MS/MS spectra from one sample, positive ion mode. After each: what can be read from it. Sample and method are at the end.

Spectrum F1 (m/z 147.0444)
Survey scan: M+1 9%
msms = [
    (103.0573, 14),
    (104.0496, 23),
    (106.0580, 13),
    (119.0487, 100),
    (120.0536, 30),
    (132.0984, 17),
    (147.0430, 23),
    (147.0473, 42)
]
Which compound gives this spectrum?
Ion formula probably C9H7O2+. A better scan would help confirm this. It comes off at 495 s. Collision energy 15.
Assigned peaks: 147.0430 = precursor; 119.0487 = C8H7O+ (loss of CO)

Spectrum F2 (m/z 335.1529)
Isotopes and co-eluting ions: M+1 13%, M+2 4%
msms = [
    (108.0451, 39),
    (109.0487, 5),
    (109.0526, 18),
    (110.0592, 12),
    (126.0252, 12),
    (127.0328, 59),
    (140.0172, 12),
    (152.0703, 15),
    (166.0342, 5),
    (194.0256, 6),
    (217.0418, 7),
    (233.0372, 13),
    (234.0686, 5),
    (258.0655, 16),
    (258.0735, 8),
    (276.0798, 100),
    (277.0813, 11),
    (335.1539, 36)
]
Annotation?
Mass differences fit C3H9N to 276.0798. Low-mass fragments fit 108.0451 C6H6NO+. Candidate ion formulas, none certain: C16H23N4O2S+ 0.39. It comes off at 478 s. Collision energy 15.

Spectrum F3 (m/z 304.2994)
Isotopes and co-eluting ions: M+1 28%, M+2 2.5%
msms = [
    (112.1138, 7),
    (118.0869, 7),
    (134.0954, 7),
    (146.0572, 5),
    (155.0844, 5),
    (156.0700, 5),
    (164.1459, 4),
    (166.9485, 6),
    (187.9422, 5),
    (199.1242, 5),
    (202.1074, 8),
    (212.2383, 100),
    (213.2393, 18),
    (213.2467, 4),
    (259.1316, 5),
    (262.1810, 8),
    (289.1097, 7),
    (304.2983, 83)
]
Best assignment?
Candidate ion formulas, none certain: C21H38N+ 0.11. It comes off at 497 s. Collision energy 15.

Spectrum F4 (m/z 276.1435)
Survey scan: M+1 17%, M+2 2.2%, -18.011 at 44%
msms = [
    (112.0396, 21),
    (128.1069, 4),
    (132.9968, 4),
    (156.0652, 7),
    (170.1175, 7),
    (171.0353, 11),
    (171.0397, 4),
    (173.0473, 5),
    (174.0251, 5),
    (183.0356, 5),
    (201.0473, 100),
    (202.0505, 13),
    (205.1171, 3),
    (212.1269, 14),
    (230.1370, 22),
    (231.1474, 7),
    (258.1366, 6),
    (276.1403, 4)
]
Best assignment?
Ion formula probably C12H22NO6+. A better scan would help confirm this. Some main peaks are unassigned, so the spectrum may be mixed. It comes off at 499 s. Collision energy 15.

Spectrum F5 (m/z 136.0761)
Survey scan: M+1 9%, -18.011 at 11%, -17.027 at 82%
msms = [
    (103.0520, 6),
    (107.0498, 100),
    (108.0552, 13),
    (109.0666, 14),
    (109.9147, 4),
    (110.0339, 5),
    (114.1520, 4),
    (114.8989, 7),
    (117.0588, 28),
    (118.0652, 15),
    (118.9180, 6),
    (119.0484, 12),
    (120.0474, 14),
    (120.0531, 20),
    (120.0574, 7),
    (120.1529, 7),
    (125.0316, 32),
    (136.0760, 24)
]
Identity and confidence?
Ion formula probably C8H10NO+. A better scan would help confirm this. It comes off at 493 s. Collision energy 15.

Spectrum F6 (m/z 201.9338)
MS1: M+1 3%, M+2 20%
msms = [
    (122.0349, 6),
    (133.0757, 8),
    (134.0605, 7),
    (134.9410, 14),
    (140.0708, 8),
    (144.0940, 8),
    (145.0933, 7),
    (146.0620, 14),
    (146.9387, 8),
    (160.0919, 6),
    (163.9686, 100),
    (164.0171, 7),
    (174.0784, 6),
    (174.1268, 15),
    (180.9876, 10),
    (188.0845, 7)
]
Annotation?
Unassigned. It comes off at 486 s. Collision energy 15.

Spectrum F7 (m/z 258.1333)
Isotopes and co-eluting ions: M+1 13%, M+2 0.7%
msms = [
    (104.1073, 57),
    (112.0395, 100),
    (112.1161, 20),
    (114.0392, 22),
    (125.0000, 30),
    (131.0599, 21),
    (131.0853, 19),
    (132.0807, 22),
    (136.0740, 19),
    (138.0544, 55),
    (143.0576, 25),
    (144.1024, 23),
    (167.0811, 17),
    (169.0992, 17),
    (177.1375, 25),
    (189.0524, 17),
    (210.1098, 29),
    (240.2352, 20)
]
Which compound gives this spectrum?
Ion formula probably C12H20NO5+. Another ion of the same compound would help confirm this. It comes off at 504 s. Collision energy 15.

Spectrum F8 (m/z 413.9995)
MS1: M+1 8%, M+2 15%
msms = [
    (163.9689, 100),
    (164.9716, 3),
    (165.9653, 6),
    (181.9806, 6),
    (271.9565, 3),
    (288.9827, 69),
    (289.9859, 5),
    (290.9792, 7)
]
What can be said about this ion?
Likely inorganic or metal-containing ion. It comes off at 501 s. Collision energy 15.

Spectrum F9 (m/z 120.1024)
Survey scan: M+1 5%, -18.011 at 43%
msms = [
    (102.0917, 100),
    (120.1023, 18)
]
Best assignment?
Mass differences fit H2O to 102.0917. Low-mass fragments fit 102.0917 C5H12NO+. It comes off at 484 s. Collision energy 15.

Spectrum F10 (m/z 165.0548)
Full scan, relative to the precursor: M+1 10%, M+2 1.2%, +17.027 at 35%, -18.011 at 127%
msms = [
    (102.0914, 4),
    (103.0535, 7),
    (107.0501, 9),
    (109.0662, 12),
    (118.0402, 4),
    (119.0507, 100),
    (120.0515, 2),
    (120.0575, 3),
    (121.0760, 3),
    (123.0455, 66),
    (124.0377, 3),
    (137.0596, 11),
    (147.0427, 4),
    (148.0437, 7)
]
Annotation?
Ion formula probably C9H9O3+. Another ion of the same compound would help confirm this. It comes off at 495 s. Collision energy 15.

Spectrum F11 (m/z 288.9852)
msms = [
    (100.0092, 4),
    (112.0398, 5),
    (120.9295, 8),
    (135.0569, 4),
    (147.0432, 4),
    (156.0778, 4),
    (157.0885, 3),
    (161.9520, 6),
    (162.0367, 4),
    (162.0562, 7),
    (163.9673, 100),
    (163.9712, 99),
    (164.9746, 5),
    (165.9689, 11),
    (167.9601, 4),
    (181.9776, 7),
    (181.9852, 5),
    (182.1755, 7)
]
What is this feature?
Candidate ion formulas, none certain: C10H10ClN2O2S2+ 0.15. It comes off at 502 s. Collision energy 15.

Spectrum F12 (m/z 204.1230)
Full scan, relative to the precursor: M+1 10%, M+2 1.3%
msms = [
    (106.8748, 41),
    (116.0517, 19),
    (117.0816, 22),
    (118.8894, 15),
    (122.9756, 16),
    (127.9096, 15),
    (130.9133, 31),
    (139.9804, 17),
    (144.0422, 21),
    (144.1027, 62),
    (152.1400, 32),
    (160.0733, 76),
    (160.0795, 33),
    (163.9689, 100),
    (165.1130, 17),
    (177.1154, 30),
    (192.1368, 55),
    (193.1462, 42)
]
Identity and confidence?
Ion formula probably C9H18NO4+. A better scan would help confirm this. Some main peaks are unassigned, so the spectrum may be mixed. It comes off at 488 s. Collision energy 15.

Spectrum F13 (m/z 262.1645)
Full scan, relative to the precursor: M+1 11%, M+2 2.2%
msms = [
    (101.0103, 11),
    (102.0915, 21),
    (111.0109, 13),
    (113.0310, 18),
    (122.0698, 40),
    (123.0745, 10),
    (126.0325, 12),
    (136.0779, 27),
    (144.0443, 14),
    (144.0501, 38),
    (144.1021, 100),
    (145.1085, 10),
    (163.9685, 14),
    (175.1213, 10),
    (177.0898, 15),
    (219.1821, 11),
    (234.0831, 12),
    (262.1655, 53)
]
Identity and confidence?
Low-mass fragments fit 145.1085 C5H13N4O+, 144.1021 C7H14NO2+, 102.0915 C5H12NO+. It comes off at 481 s. Collision energy 15.

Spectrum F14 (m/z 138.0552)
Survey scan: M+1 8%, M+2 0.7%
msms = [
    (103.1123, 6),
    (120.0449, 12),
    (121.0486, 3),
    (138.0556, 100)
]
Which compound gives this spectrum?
Ion formula probably C7H8NO2+. It comes off at 480 s. Collision energy 15.
Assigned peaks: 138.0556 = precursor; 120.0449 = C7H6NO+ (loss of H2O)

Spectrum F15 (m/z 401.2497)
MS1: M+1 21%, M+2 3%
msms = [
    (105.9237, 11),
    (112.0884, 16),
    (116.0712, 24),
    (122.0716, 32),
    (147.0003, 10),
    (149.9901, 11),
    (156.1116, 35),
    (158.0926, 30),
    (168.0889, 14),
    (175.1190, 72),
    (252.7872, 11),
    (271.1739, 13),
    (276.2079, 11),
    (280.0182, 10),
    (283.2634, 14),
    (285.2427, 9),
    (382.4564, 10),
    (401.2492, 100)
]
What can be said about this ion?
Low-mass fragments fit 158.0926 C6H12N3O2+, 122.0716 C6H8N3+, 116.0712 C5H10NO2+. Candidate ion formulas, none certain: C17H33N6O5+ 0.26. It comes off at 497 s. Collision energy 15.

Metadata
Mass spectrometer: Waters SYNAPT G2-S
